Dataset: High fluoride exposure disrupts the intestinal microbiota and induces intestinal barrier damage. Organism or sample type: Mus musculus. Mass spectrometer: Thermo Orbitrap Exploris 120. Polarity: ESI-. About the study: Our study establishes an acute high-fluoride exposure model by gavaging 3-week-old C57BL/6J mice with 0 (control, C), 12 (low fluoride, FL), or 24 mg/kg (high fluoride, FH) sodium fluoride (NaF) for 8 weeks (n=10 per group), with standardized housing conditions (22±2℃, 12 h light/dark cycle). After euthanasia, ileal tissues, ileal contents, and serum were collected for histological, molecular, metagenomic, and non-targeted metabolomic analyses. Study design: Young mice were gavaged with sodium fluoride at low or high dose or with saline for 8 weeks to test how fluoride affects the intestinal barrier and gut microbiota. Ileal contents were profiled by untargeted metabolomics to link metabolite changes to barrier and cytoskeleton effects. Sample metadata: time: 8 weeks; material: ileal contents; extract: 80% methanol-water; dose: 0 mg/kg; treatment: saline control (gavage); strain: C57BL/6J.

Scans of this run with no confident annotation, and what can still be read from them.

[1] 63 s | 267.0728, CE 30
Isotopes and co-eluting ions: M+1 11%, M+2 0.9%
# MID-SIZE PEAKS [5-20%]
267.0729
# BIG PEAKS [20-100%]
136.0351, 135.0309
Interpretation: Ion C10H11N4O5-, likely [M-H]- of C10H12N4O5; structure open.
Structure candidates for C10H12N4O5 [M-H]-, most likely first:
  Inosine, O=c1nc[nH]c2c1ncn2C1OC(CO)C(O)C1O, p=0.15
  Allopurinol riboside, OCC1OC(n2ncc3c(O)ncnc32)C(O)C1O, p=0.09
  2-(6-hydroxypurin-9-yl)oxane-3,4,5-triol, Oc1ncnc2c1ncn2C1OCC(O)C(O)C1O, p=0.03
  something else, p=0.73
Annotated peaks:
  135.0309 = C5H3N4O- (loss of C5H8O4)
  267.0729 = C10H11N4O5- precursor

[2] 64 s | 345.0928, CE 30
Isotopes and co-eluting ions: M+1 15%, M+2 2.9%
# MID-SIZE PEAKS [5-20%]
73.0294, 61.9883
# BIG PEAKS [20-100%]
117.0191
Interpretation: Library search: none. Tentative formulas, best first: C13H17N2O9- (score 0.87, explains 94%). Under C13H17N2O9-: fragment formulas: 117.0191 C4H5O4-, 73.0294 C3H5O2-.

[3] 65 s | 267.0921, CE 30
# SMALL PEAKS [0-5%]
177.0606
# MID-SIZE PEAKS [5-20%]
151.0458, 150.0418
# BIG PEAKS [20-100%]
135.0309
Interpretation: [M-H]- of C10H13N5O4; a weak lead is 2'-Deoxyguanosine, N=c1nc(O)c2ncn(C3CC(O)C(CO)O3)c2[nH]1 or something close to it. What was isolated is the M+1 isotope of that ion. The spectrum may be mixed.

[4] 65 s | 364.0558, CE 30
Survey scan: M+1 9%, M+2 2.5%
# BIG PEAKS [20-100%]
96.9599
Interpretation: Reads as inorganic or metal-containing ion. A better scan would help confirm this.

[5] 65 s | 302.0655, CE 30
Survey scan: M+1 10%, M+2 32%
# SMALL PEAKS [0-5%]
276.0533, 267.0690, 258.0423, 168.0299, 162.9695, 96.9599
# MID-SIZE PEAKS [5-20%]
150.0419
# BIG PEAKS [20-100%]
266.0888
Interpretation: [M+Cl]- of C10H13N5O4; best candidate, uncertain: 2'-Deoxyguanosine, N=c1nc(O)c2ncn(C3CC(O)C(CO)O3)c2[nH]1. Likely class: Purine nucleosides.
Structure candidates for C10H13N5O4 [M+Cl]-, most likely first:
  2'-Deoxyguanosine, N=c1nc(O)c2ncn(C3CC(O)C(CO)O3)c2[nH]1, p=0.65
  Nc1nc(=O)[nH]c2c1ncn2C1CC(O)C(CO)O1, p=0.04
  Nc1nc2nn(C3CC(O)C(CO)O3)cc2c(=O)[nH]1, p=0.03
  something else, p=0.28
Annotated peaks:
  150.0419 = C5H4N5O- (loss of C5H9ClO3)
  266.0888 = C10H12N5O4- (loss of HCl)

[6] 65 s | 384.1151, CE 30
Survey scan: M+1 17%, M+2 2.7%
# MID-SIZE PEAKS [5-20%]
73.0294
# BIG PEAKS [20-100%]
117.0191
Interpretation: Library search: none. Tentative formulas, best first: C14H26NO7S2- (score 0.13, explains 93%); C13H22NO12- (score 0.10, explains 87%).

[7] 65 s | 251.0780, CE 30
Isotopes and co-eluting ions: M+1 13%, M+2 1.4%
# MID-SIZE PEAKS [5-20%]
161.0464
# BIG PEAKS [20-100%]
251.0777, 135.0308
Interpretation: [M-H]- of C10H12N4O4, probably Deoxyinosine, O=c1[nH]cnc2c1ncn2C1CC(O)C(CO)O1. Likely class: Purine nucleosides.
Structure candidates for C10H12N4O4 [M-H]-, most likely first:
  Deoxyinosine, O=c1[nH]cnc2c1ncn2C1CC(O)C(CO)O1, p=0.75
  something else, p=0.25
Annotated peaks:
  135.0308 = C5H3N4O- from *n1cnc2c(=O)[nH]cnc21
  161.0464 = C7H5N4O- (loss of C3H6O3)
  251.0777 = C10H11N4O4- precursor

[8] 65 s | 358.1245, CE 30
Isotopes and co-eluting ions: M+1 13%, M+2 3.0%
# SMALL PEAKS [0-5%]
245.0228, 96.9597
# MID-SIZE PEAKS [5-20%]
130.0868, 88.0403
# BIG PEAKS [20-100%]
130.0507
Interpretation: Tentative composition C14H20N3O8-. This ion alone may not settle the call.
Annotated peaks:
  88.0403 = C3H6NO2-
  130.0507 = C5H8NO3-
  130.0868 = C6H12NO2-

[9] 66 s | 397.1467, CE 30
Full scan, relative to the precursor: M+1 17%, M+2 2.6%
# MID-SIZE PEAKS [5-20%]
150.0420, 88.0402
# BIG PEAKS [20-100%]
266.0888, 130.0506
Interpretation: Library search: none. No formula scored well.

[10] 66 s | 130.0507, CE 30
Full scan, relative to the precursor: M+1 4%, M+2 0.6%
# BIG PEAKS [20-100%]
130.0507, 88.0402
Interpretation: Ion C5H8NO3-, likely [M-H]- of C5H9NO3; structure open. Likely class: Carboxylic acids and derivatives. A better scan would help confirm this.
Structure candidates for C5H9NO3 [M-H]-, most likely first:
  N-acetylalanine, CC(=O)NC(C)C(=O)O, p=0.37
  2-(1-hydroxyethenylamino)propanoic acid, C=C(O)NC(C)C(=O)O, p=0.10
  N-Acetyl-beta-alanine, CC(=O)NCCC(=O)O, p=0.09
  something else, p=0.44
Annotated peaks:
  88.0402 = C3H6NO2- (loss of C2H2O)
  130.0507 = C5H8NO3- precursor

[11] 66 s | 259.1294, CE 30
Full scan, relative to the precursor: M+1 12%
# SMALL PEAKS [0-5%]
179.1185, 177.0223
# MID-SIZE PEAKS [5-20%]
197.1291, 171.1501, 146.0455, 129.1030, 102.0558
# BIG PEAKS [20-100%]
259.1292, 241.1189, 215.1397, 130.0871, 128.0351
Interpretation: [M-H]- of C11H20N2O5; a weak lead is Leu-Glu, CC(C)CC(N)C(=O)NC(CCC(=O)O)C(=O)O or something close to it. Likely class: Carboxylic acids and derivatives.
Structure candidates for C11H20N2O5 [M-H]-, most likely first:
  Leu-Glu, CC(C)CC(N)C(=O)NC(CCC(=O)O)C(=O)O, p=0.10
  Isoleucylglutamate, CCC(C)C(N)C(=O)NC(CCC(=O)O)C(=O)O, p=0.07
  something else, p=0.83
Annotated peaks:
  102.0558 = C4H8NO2- (loss of C7H11NO3)
  128.0351 = C5H6NO3- (loss of C6H13NO2)
  129.1030 = C6H13N2O- (loss of C5H6O4)
  130.0871 = C6H12NO2- (loss of C5H7NO3)
  146.0455 = C5H8NO4- (loss of C6H11NO)
  171.1501 = C9H19N2O- (loss of C2O4)
  197.1291 = C10H17N2O2- (loss of CH2O3)
  215.1397 = C10H19N2O3- (loss of CO2)
  241.1189 = C11H17N2O4- (loss of H2O)
  259.1292 = C11H19N2O5- precursor

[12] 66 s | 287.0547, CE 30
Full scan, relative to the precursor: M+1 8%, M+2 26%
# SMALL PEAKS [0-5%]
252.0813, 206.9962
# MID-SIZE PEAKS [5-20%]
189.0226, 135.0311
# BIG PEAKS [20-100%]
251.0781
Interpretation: [M+Cl]- of C10H12N4O4, probably Deoxyinosine, O=c1[nH]cnc2c1ncn2C1CC(O)C(CO)O1. Likely class: Purine nucleosides.
Structure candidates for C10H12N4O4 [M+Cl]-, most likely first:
  Deoxyinosine, O=c1[nH]cnc2c1ncn2C1CC(O)C(CO)O1, p=0.87
  1-[4-hydroxy-5-(hydroxymethyl)oxolan-2-yl]-7H-purin-6-one, O=c1c2[nH]cnc2ncn1C1CC(O)C(CO)O1, p=0.04
  something else, p=0.09
Annotated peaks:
  135.0311 = C5H3N4O- from *n1cnc2c(=O)[nH]cnc21
  251.0781 = C10H11N4O4- (loss of HCl)

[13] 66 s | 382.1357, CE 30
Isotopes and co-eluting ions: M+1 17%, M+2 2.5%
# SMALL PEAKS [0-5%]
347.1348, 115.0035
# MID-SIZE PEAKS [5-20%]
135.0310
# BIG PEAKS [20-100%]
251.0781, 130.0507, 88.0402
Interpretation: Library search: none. Tentative formulas, best first: C15H28NO6S2- (score 0.14, explains 82%).

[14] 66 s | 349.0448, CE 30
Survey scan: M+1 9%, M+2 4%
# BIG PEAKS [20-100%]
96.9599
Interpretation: Reads as inorganic or metal-containing ion. A better scan would help confirm this.

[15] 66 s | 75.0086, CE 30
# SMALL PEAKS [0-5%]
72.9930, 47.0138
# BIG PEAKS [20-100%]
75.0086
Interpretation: Tentative composition C2H3O3-. Possibly formed in the source.
